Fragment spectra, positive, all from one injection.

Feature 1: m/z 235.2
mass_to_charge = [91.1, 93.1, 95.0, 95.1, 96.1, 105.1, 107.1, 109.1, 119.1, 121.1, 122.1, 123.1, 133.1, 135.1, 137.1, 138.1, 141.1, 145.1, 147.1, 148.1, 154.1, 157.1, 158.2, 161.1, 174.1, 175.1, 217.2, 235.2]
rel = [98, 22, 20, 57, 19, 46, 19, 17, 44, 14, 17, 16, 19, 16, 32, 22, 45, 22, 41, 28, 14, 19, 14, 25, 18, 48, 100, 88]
Ion formula C15H23O2+; adduct and structure open. Eluted at 3.0 min.

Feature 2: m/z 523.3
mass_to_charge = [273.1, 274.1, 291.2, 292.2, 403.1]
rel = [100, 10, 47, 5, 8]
Best ion formula, uncertain: C27H43N2O8+. Another ion of the same compound would help confirm this. Eluted at 3.1 min.

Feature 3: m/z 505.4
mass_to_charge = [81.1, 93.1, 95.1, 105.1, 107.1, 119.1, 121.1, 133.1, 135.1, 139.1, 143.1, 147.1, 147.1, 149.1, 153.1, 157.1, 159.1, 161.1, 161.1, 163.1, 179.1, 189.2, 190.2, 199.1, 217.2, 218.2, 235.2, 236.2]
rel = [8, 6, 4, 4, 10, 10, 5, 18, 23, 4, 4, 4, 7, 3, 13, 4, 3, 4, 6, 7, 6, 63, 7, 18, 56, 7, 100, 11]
Best ion formula, uncertain: C30H49O6+. Eluted at 3.2 min.

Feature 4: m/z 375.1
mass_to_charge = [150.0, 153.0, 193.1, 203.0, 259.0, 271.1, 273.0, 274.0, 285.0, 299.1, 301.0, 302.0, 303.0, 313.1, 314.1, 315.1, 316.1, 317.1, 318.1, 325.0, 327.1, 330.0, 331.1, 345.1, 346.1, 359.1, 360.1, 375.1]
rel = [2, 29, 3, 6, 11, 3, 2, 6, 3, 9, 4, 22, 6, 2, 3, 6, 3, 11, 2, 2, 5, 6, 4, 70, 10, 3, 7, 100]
[M+H]+ of C19H18O8; best candidate, uncertain: 5,7-Dihydroxy-2',3',4',5'-tetramethoxyflavone, COc1cc(-c2cc(=O)c3c(O)cc(O)cc3o2)c(OC)c(OC)c1OC. Eluted at 3.6 min.
Structure candidates for C19H18O8 [M+H]+, most likely first: 0.66 5,7-Dihydroxy-2',3',4',5'-tetramethoxyflavone, COc1cc(-c2cc(=O)c3c(O)cc(O)cc3o2)c(OC)c(OC)c1OC | 0.34 something else

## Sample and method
MS platform: Maxis II HD Bruker q-TOF
Study design: A library of pure natural product standards isolated from various species was analyzed by untargeted LC-MS/MS in positive ion mode to build spectral libraries. of 96-well plates were pooled by column, and blank runs are included.
This injection: run type: standard
Project: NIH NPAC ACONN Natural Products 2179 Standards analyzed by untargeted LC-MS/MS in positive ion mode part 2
